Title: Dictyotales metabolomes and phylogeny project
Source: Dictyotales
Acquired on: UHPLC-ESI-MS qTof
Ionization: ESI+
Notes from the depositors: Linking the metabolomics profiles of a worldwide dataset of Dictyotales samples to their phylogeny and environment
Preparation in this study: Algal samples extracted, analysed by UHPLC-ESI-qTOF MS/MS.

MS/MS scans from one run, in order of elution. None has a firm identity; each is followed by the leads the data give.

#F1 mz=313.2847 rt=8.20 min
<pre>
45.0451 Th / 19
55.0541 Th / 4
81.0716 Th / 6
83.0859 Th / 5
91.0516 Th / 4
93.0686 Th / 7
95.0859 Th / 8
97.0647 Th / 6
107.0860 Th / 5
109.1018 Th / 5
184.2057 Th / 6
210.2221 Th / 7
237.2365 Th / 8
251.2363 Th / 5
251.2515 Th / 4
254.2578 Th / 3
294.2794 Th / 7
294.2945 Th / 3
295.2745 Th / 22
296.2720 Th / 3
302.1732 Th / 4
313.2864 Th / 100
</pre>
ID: Best ion formula, uncertain: C18H37N2O2+. Confidence 0.81.
Annotated peaks: m/z 313.2864 precursor; m/z 295.2745 C18H35N2O+ loss of H2O; m/z 251.2363 C17H31O+ loss of CH6N2O; m/z 210.2221 C14H28N+; m/z 184.2057 C12H26N+; m/z 109.1018 C8H13+; m/z 107.0860 C8H11+; m/z 97.0647 C6H9O+; m/z 95.0859 C7H11+; m/z 83.0859 C6H11+; m/z 55.0541 C4H7+

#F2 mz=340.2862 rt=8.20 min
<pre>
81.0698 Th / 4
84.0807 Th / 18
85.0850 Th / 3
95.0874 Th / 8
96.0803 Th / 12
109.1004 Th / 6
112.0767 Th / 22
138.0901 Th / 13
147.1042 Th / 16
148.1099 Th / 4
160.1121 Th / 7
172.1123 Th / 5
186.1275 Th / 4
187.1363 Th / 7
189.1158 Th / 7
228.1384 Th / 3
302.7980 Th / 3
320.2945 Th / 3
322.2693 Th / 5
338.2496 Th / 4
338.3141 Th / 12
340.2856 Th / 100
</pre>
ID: Best ion formula, uncertain: C20H38NO3+.

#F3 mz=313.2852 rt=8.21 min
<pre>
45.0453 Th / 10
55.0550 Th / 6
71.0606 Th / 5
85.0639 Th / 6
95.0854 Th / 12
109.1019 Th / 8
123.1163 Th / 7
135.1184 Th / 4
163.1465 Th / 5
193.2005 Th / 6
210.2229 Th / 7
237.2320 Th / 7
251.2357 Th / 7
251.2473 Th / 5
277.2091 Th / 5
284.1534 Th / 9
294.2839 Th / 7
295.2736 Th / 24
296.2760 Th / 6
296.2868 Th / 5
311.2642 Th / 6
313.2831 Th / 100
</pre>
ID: Best ion formula, uncertain: C18H37N2O2+. Confidence 0.54.
Annotated peaks: m/z 313.2831 precursor; m/z 295.2736 C18H35N2O+ loss of H2O; m/z 251.2473 C16H31N2+ loss of C2H6O2; m/z 251.2357 C17H31O+ loss of CH6N2O; m/z 237.2320 C15H29N2+ loss of C3H8O2; m/z 123.1163 C9H15+; m/z 109.1019 C8H13+; m/z 95.0854 C7H11+; m/z 85.0639 C5H9O+; m/z 71.0606 C3H7N2+; m/z 55.0550 C4H7+

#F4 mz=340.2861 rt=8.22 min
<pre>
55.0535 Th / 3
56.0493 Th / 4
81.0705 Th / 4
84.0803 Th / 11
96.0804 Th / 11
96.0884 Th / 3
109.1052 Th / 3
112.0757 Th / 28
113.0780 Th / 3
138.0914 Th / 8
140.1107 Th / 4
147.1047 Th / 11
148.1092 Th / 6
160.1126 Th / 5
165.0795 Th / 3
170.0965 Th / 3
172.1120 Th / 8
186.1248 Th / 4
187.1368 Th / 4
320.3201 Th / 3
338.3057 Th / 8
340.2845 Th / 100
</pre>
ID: Best ion formula, uncertain: C20H38NO3+. A better scan would help confirm this. Confidence 0.73.
Annotated peaks: m/z 340.2845 precursor; m/z 172.1120 C12H14N+; m/z 160.1126 C11H14N+; m/z 147.1047 C10H13N+•; m/z 138.0914 C8H12NO+; m/z 112.0757 C6H10NO+; m/z 96.0804 C6H10N+; m/z 84.0803 C5H10N+; m/z 81.0705 C6H9+; m/z 56.0493 C3H6N+; m/z 55.0535 C4H7+

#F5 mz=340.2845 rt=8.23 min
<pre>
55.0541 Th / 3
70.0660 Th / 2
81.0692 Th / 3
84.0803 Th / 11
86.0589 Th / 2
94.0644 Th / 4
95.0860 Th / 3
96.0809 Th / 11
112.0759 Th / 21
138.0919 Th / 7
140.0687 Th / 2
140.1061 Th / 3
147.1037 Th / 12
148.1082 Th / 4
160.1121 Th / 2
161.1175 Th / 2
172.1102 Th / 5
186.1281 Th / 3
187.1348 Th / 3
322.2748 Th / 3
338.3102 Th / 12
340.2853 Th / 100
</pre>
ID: Best ion formula, uncertain: C20H38NO3+. Confidence 0.56.
Annotated peaks: m/z 340.2853 precursor; m/z 322.2748 C20H36NO2+ loss of H2O; m/z 187.1348 C13H17N+•; m/z 186.1281 C13H16N+; m/z 161.1175 C8H17O3+; m/z 160.1121 C11H14N+; m/z 147.1037 C10H13N+•; m/z 140.1061 C8H14NO+; m/z 138.0919 C8H12NO+; m/z 112.0759 C6H10NO+; m/z 96.0809 C6H10N+; m/z 95.0860 C7H11+; m/z 94.0644 C6H8N+; m/z 84.0803 C5H10N+; m/z 81.0692 C6H9+; m/z 70.0660 C4H8N+; m/z 55.0541 C4H7+

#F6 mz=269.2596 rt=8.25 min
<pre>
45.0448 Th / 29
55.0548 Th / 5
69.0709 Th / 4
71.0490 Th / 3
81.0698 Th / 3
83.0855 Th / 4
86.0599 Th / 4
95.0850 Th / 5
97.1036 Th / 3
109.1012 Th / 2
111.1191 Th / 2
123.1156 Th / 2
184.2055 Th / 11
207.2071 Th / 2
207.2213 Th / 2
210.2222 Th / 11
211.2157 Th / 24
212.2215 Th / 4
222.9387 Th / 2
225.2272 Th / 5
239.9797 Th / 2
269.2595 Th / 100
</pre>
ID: By mass alone: 109.1012 C8H13+, 95.0850 C7H11+, 86.0599 C4H8NO+, 83.0855 C6H11+, 81.0698 C6H9+, 55.0548 C4H7+. Ranked ion formulas (unconfirmed): C16H33N2O+, score 0.13.

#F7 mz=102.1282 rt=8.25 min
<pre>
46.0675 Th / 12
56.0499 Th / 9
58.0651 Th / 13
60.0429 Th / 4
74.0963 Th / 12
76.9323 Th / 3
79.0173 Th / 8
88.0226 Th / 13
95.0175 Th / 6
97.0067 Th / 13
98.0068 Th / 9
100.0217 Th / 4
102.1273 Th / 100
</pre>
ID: Ion formula C6H16N+; adduct and structure open. A better scan would help confirm this.

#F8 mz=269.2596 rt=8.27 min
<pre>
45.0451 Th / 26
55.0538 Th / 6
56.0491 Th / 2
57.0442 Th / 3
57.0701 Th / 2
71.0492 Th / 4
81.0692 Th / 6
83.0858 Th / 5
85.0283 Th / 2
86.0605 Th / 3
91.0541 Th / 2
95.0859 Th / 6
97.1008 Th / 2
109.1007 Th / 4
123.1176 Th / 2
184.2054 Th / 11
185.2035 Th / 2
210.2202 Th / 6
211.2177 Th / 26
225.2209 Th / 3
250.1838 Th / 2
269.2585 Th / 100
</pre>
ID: By mass alone: 123.1176 C9H15+, 109.1007 C8H13+, 97.1008 C7H13+, 95.0859 C7H11+, 86.0605 C4H8NO+, 83.0858 C6H11+, 81.0692 C6H9+, 57.0701 C4H9+, 57.0442 C2H5N2+, 56.0491 C3H6N+, 55.0538 C4H7+. Ranked ion formulas (unconfirmed): C16H33N2O+, score 0.19.
